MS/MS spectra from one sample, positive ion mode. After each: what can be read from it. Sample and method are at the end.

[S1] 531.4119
69.071, 26
74.097, 67 <C4H12N+>
96.081, 67 <C6H10N+>
114.092, 999 <C6H12NO+>
132.102, 54 <C6H14NO2+>
186.147, 23
209.165, 77 <C12H21N2O+>
220.146, 99
223.145, 34
227.176, 61 <C12H23N2O2+>
228.160, 628 <C12H22NO3+>
228.180, 13
228.185, 23
245.186, 98 <C12H25N2O3+>
284.221, 22
287.292, 21
299.232, 23
340.258, 54
341.196, 27
341.243, 584
355.221, 32
440.314, 21
458.325, 47 <C23H44N3O6+ loss of C4H11N>
468.305, 131
486.317, 136
Annotation: Ion C27H55N4O6+, likely [M+NH4]+ of C27H51N3O6; structure open. Likely class: Fatty Acyls. Elutes at 4.3 min.

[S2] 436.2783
74.097, 135 <C4H12N+>
81.071, 17 <C6H9+>
114.092, 103 <C6H12NO+>
158.892, 15
180.923, 16
303.328, 21
331.191, 18
436.278, 999 <C21H39N3NaO5+ (precursor)>
Annotation: Ion C21H39N3NaO5+, likely [M+Na]+ of C21H39N3O5; structure open. Likely class: Fatty Acyls. This ion alone may not settle the call. Elutes at 4.2 min.

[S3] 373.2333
55.055, 20
69.071, 37
73.065, 10
83.050, 22
96.081, 88 <C6H10N+>
97.065, 16
100.076, 586 <C5H10NO+>
101.060, 81 <C5H9O2+>
111.044, 79 <C6H7O2+>
114.092, 999 <C6H12NO+>
115.076, 60 <C6H11O2+>
118.086, 83 <C5H12NO2+>
129.055, 17
132.102, 15
143.070, 21
161.081, 10
195.149, 18
196.133, 25
206.118, 11
210.113, 47 <C11H16NO3+>
213.160, 41 <C11H21N2O2+>
214.144, 597 <C11H20NO3+>
223.144, 40
224.128, 20
228.160, 56 <C12H22NO3+>
231.170, 64 <C11H23N2O3+>
242.138, 15
341.207, 25
373.233, 21 <C18H33N2O6+ (precursor)>
Annotation: [M+H]+ of C18H32N2O6; a weak lead is O=C(O)CCCCCNC(=O)CCCCC(=O)NCCCCCC(=O)O or something close to it. Likely class: Carboxylic acids and derivatives. Elutes at 4.2 min.
Candidates for C18H32N2O6 [M+H]+, with the chance of each: O=C(O)CCCCCNC(=O)CCCCC(=O)NCCCCCC(=O)O, p=0.08; O=C(O)CCCCCNC(=O)CCCCCNC(=O)CCCCC(=O)O (in silico), p=0.03; other, p=0.89

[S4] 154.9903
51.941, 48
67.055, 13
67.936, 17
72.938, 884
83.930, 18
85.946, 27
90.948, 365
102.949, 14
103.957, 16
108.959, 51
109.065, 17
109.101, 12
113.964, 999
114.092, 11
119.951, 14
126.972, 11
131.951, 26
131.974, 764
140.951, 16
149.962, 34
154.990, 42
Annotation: Reads as inorganic or metal-containing ion. Elutes at 4.0 min.

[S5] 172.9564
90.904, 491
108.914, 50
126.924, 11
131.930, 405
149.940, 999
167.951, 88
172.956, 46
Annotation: Reads as inorganic or metal-containing ion. Elutes at 4.2 min.

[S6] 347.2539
57.071, 85 <C4H9+>
74.097, 928 <C4H12N+>
96.081, 22
111.044, 50 <C6H7O2+>
114.092, 999 <C6H12NO+>
115.076, 25
129.055, 11
132.102, 35
143.070, 29
214.144, 31
224.128, 23
242.139, 87
256.154, 13
274.165, 119 <C13H24NO5+ loss of C4H11N>
Annotation: Tentative composition C17H35N2O5+. Elutes at 4.1 min.

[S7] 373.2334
59.050, 18
69.070, 50 <C5H9+>
74.097, 27
83.050, 21
93.071, 15
96.081, 62 <C6H10N+>
97.065, 24
100.076, 147 <C5H10NO+>
101.060, 84 <C5H9O2+>
111.045, 30
114.092, 999 <C6H12NO+>
115.076, 68 <C6H11O2+>
129.055, 76 <C6H9O3+>
132.103, 75 <C6H14NO2+>
182.117, 18
186.185, 14
192.102, 39
193.102, 14
209.130, 20
210.113, 69 <C11H16NO3+>
214.144, 83 <C11H20NO3+>
219.033, 60
221.132, 13
227.175, 27
228.160, 410 <C12H22NO3+>
239.107, 23
242.139, 28
245.186, 29
281.116, 17
281.149, 19
299.127, 18
327.122, 16
341.207, 34
355.158, 15
Annotation: [M+H]+ of C18H32N2O6; a weak lead is O=C(O)CCCCCNC(=O)CCCCC(=O)NCCCCCC(=O)O or something close to it. Elutes at 4.3 min.
Candidates for C18H32N2O6 [M+H]+, with the chance of each: O=C(O)CCCCCNC(=O)CCCCC(=O)NCCCCCC(=O)O, p=0.08; O=C(O)CCCCCNC(=O)CCCCCNC(=O)CCCCC(=O)O (in silico), p=0.03; other, p=0.89

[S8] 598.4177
58.045, 26
69.055, 29
69.070, 30
72.074, 25
74.097, 105 <C4H12N+>
91.015, 26
96.081, 134 <C6H10N+>
100.076, 50 <C5H10NO+>
111.045, 27
114.092, 999 <C6H12NO+>
128.071, 84 <C6H10NO2+>
209.166, 130 <C12H21N2O+>
219.749, 53
219.773, 116
227.175, 133
228.159, 525 <C12H22NO3+>
245.186, 65 <C12H25N2O3+>
322.248, 86
340.258, 72
341.244, 363 <C18H33N2O4+>
358.269, 94
440.317, 33
453.341, 58
454.328, 322 <C24H44N3O5+>
471.355, 125 <C24H47N4O5+>
580.404, 56
581.388, 43
598.423, 65 <C30H56N5O7+ (precursor)>
Annotation: Ion C30H56N5O7+, likely [M+H]+ of C30H55N5O7; structure open. This scan alone may not settle the call. Elutes at 4.2 min.

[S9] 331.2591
57.071, 92 <C4H9+>
67.055, 27
74.097, 999 <C4H12N+>
83.050, 26
89.946, 22
114.092, 588 <C6H12NO+>
145.101, 24
146.117, 57 <C7H16NO2+>
157.101, 34
169.101, 29
171.117, 25
183.117, 43
187.112, 29
197.096, 24
197.132, 38
199.075, 20
199.111, 20
211.112, 40
213.126, 38
215.106, 35
225.091, 34
225.127, 24
239.143, 38
243.139, 29
257.115, 31
258.170, 132 <C13H24NO4+ loss of C4H11N>
285.113, 31
285.149, 35
303.126, 25
303.317, 32
313.143, 34
Annotation: Tentative composition C17H35N2O4+. Elutes at 4.4 min.

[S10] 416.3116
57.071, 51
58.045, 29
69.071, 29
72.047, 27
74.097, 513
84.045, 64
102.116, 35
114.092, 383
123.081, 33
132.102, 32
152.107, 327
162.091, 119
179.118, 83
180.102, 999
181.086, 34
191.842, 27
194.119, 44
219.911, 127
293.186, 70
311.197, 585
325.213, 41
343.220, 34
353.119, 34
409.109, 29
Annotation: Tentative formulas, best first: C21H42N3O5+ 0.15. Fragments with one fitting formula: 152.107 C9H14NO+, 114.092 C6H12NO+, 84.045 C4H6NO+, 74.097 C4H12N+. Elutes at 4.1 min.

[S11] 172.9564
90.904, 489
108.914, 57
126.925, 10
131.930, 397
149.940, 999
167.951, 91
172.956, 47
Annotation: Reads as inorganic or metal-containing ion. Elutes at 4.3 min.

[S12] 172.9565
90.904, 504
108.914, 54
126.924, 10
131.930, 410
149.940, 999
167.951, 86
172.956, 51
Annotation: Reads as inorganic or metal-containing ion. Elutes at 4.0 min.

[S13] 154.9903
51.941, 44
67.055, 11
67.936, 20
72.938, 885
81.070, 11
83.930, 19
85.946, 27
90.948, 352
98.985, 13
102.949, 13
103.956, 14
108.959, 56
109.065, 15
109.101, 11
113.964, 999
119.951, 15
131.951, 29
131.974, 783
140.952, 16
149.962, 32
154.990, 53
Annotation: Reads as inorganic or metal-containing ion. Elutes at 4.3 min.

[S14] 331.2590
57.071, 86 <C4H9+>
67.055, 32
69.071, 16
74.097, 999 <C4H12N+>
85.065, 14
95.050, 11
114.092, 619 <C6H12NO+>
146.118, 65 <C7H16NO2+>
157.102, 12
197.098, 13
201.091, 10
213.128, 11
225.128, 12
226.143, 14
229.123, 12
243.102, 11
258.170, 127 <C13H24NO4+ loss of C4H11N>
285.149, 11
Annotation: Tentative composition C17H35N2O4+. Elutes at 4.3 min.

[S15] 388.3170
57.071, 34
74.097, 280 <C4H12N+>
111.044, 32
114.092, 999 <C6H12NO+>
115.076, 34
115.095, 112
132.102, 62 <C6H14NO2+>
174.860, 25
178.980, 28
183.149, 34
184.133, 33
210.114, 31
221.223, 101
227.175, 33
228.159, 131 <C12H22NO3+>
229.156, 45 <C11H21N2O3+>
245.186, 53 <C12H25N2O3+>
267.131, 29
293.104, 32
297.216, 63
315.228, 160 <C16H31N2O4+ loss of C4H11N>
Annotation: Tentative composition C20H42N3O4+. Elutes at 4.2 min.

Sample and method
Source given for the study: environmental samples
Mass spectrometer: Q Exactive
Study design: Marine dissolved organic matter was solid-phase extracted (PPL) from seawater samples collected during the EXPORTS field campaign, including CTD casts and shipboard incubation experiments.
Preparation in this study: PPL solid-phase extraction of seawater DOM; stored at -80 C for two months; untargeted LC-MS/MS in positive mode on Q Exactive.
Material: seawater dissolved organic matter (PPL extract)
Method: LC-MS/MS positive mode, Q Exactive
Setting: shipboard incubation experiment
Study: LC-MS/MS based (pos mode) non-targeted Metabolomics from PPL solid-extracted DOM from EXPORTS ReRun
Keywords: dom, EXPORTS, Marine Metabolomics
Repository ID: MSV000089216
